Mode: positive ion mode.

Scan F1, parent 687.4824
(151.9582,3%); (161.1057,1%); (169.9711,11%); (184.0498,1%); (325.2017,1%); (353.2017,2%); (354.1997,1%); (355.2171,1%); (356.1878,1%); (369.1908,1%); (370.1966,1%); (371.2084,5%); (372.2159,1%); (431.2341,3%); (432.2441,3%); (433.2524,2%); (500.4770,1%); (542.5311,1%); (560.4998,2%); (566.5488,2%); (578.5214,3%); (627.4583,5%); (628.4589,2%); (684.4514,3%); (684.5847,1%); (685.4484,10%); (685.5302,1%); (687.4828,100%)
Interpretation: Ion formula probably C39H68NaO8+. RT 545 s.

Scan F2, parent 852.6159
(85.0651,6%) C5H9O+; (95.0518,3%); (99.0830,5%); (113.1003,5%); (127.1205,4%); (135.0881,2%); (141.1363,3%); (155.1549,4%); (169.1701,4%); (183.1922,3%); (184.0498,24%); (185.0533,2%); (253.2754,3%); (309.3017,4%); (313.2592,2%); (425.2961,6%); (428.3069,5%); (429.3142,3%); (527.2924,3%); (569.3066,2%); (665.5878,9%) C45H77O3+; (667.6028,100%) C45H79O3+; (667.7397,2%); (668.6051,56%); (669.6100,16%); (790.5779,2%); (849.5987,2%); (850.5853,2%)
Interpretation: Ion formula probably C48H87NO9P+. Confidence 0.52. RT 488 s.

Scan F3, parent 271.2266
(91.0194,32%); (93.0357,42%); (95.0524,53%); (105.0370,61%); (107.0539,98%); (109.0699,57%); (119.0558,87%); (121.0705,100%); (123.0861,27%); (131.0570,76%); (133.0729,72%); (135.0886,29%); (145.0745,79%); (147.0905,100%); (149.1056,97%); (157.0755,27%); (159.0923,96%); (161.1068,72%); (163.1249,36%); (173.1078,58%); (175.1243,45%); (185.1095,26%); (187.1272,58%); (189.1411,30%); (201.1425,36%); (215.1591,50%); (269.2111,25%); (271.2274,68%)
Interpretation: No formula scored well. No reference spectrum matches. RT 460 s.

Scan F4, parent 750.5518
(184.0513,10%) C12H8O2+•; (185.0538,1%); (320.2477,1%); (361.2610,1%); (496.3194,1%); (613.5525,1%) C39H74NaO3+; (685.4653,2%); (686.4680,1%); (687.4837,1%); (747.5002,2%); (747.6096,1%); (748.5153,1%); (750.5525,100%) precursor
Interpretation: Likely the lipid HexCer 35:2;O3 (C41H77NO9, [M+Na]+). This ion alone may not settle the call. Confidence 0.71. RT 553 s.

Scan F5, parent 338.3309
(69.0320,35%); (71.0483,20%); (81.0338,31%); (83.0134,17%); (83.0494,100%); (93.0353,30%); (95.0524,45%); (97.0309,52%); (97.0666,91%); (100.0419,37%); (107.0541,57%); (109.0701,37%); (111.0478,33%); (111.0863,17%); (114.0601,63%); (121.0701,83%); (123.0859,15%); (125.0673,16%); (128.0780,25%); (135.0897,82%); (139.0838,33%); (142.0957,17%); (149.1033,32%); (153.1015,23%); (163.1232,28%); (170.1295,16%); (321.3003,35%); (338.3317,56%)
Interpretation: Low-mass fragments fit 83.0494 C5H7O+, 81.0338 C5H5O+. No formula scored well. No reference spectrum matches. RT 525 s.

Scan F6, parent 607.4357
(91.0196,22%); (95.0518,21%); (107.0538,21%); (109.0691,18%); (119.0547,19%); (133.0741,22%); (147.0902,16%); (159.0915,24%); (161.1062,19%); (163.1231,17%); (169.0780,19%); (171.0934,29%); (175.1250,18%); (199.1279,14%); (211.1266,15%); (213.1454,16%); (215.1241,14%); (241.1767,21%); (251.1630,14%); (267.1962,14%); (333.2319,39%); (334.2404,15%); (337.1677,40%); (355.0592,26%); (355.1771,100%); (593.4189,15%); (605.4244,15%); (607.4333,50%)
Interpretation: Low-mass fragments fit 163.1231 C10H15N2+. No formula scored well. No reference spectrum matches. RT 513 s.

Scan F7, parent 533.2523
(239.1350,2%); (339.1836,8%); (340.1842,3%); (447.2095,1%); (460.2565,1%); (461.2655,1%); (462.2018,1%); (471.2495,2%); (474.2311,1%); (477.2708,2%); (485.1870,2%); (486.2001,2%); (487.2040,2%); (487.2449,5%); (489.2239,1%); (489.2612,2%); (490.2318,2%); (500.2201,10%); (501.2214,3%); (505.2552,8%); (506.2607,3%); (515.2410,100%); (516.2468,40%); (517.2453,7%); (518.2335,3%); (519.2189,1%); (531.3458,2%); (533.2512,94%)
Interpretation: Losses from the precursor: H2O to 515.2410. No formula scored well. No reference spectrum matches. RT 463 s.

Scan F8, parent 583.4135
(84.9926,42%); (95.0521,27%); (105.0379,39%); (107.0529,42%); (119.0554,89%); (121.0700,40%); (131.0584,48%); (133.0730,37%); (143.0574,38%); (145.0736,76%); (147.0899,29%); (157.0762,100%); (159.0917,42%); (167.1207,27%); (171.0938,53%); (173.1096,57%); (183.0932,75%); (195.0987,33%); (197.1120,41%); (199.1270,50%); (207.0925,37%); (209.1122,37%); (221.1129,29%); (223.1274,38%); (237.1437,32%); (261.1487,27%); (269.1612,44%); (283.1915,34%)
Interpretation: Low-mass fragments fit 157.0762 C10H9N2+. No formula scored well. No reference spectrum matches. RT 496 s.

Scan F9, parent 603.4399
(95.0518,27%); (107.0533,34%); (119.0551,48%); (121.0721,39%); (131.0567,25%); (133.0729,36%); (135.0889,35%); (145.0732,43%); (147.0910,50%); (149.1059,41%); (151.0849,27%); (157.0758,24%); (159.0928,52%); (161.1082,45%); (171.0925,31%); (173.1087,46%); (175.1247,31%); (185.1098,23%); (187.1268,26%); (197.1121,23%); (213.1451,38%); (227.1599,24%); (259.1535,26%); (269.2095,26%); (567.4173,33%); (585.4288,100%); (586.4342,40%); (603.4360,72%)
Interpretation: Losses from the precursor: H2O to 585.4288, 2 H2O to 567.4173. Low-mass fragments fit 157.0758 C10H9N2+. No formula scored well. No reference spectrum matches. RT 499 s.

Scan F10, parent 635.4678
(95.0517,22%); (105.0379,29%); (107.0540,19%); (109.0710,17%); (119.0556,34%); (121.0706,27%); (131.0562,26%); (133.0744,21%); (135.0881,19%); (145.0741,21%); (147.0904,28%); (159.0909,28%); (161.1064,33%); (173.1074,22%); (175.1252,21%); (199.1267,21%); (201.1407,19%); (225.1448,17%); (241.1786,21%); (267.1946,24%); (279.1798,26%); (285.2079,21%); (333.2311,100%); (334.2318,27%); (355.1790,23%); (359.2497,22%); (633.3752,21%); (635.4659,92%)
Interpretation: Low-mass fragments fit 173.1074 C11H13N2+. No formula scored well. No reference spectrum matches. RT 493 s.

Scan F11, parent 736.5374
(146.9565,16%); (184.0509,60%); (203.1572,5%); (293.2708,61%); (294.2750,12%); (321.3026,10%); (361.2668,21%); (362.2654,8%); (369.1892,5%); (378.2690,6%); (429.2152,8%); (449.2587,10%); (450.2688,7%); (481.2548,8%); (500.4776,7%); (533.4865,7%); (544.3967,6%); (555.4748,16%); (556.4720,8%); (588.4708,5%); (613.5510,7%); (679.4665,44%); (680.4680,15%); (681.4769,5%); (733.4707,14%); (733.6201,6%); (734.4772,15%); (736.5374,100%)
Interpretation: Ion formula probably C40H75NNaO9+. This ion alone may not settle the call. RT 543 s.

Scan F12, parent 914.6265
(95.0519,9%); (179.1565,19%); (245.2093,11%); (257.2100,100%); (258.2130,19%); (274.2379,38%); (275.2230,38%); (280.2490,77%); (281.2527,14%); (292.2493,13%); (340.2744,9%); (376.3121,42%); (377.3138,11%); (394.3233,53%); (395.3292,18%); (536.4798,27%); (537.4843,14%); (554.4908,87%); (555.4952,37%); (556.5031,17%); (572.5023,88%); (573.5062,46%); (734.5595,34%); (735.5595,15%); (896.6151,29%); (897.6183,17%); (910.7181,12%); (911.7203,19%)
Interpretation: Losses from the precursor: H2O to 896.6151, C6H12O6 to 734.5595. No formula scored well. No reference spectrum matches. RT 524 s.

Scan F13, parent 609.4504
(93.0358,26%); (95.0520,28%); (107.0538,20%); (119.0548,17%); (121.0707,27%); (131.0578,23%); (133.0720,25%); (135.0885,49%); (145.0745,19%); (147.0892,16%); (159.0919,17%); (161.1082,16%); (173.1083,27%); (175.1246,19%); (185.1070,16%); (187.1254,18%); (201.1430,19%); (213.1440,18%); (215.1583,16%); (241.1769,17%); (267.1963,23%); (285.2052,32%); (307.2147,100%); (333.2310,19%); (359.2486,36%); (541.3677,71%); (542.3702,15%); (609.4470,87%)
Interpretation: No formula scored well. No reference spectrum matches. RT 480 s.

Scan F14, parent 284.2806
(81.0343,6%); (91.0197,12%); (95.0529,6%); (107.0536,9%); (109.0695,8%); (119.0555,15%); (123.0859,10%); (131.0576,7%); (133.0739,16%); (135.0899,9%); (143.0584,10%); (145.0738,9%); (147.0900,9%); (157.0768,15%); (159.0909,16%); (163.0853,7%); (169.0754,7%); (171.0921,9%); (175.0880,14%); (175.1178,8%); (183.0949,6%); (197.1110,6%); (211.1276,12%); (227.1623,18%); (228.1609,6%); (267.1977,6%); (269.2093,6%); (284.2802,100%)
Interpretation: No formula scored well. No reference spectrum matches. RT 480 s.

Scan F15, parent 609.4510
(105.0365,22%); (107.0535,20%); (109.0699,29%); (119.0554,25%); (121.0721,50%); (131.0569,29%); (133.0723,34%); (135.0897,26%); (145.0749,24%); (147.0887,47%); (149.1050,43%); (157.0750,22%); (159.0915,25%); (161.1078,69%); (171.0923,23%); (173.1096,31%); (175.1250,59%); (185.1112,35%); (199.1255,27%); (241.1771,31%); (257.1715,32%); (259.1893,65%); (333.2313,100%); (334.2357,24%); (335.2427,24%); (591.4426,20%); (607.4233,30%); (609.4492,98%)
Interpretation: Low-mass fragments fit 171.0923 C11H11N2+, 161.1078 C10H13N2+. No formula scored well. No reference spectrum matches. RT 522 s.

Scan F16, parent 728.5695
(135.0896,3%); (147.0896,4%); (184.0510,21%) C12H8O2+•; (247.2249,4%); (259.2247,14%); (272.2431,16%); (276.2535,100%) C15H34NO3+; (277.2550,19%); (294.2642,8%); (309.2281,9%) C15H33O6+; (313.2607,47%); (314.2646,9%); (321.3025,7%); (325.2592,4%); (339.1815,5%); (350.2953,5%); (368.3067,14%) C26H40O+•; (369.3095,4%); (518.4902,4%); (530.4929,19%) C35H64NO2+; (531.4933,10%) C39H63+; (532.5071,6%) C35H66NO2+; (547.4710,5%) C35H63O4+; (548.4996,11%); (549.5056,6%); (585.5251,3%); (710.5605,4%); (711.5626,3%)
Interpretation: Likely the lipid HexCer 35:2;O3 (C41H77NO9, [M+H]+). This scan alone may not settle the call. Confidence 0.84. RT 556 s.

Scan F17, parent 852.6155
(71.0497,3%); (85.0650,9%) C5H9O+; (113.1009,3%); (127.1185,4%); (141.1365,3%); (147.0890,2%); (155.1562,3%); (183.1867,2%); (184.0500,21%); (253.2730,3%); (341.2726,2%); (415.3134,2%); (425.2961,4%); (428.3110,6%); (429.3127,4%); (665.5825,5%) C38H82O6P+; (666.5906,5%); (667.6030,100%) C45H79O3+; (668.6062,49%); (669.6090,14%); (670.6206,2%); (681.4932,4%); (793.4870,14%); (794.4898,5%); (849.7249,2%); (850.6032,2%); (850.7252,2%); (852.6114,2%) precursor
Interpretation: Ion formula probably C48H87NO9P+. Confidence 0.52. RT 521 s.

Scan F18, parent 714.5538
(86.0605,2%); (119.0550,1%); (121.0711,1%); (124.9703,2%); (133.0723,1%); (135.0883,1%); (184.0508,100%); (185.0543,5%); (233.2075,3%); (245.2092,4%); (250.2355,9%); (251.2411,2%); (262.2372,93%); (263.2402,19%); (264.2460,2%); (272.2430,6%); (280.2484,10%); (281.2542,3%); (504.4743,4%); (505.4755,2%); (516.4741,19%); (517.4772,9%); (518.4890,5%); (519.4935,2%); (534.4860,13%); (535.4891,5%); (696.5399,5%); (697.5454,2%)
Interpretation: Ion formula probably C40H76NO9+. RT 542 s.

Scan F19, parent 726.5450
(71.0470,6%); (85.0655,6%) C5H9O+; (104.0766,3%); (119.0580,4%); (133.0721,4%); (135.0885,3%); (155.1538,3%); (184.0504,7%); (185.1099,3%); (203.1573,4%); (269.2098,5%); (281.2689,5%); (309.2315,3%); (311.2469,8%); (321.3040,7%); (330.2671,8%); (331.2650,4%); (361.2634,7%); (364.2523,3%); (399.2060,5%); (400.2126,4%); (585.5231,100%) C39H69O3+; (586.5256,43%); (587.5278,9%); (657.4370,3%); (723.5193,8%); (724.5215,6%); (724.5723,12%)
Interpretation: Ion formula C41H77NO7P+; adduct and structure open. Class: Glycerophospholipids. This scan alone may not settle the call. Confidence 0.93. RT 524 s.

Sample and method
Species: Sarcophyton glaucum
Instrument: maXis
Study design: Crude extracts of Sarcophyton soft corals collected around Palau were profiled by LC-MS/MS to explore cembranoid diterpene chemistry. Samples cover two species and genetic clades from several reef sites, alongside reference cembranoid standards and blanks.
This injection: strain: S. glaucum clade F; extract: dichloromethane-methanol (1:1); material: soft coral crude extract; latitude and longitude as deposited: 7.70 N, 134.56 E; method: C18 reverse phase, ESI positive, maXis
Title: Sarcophyton coral samples from Palau
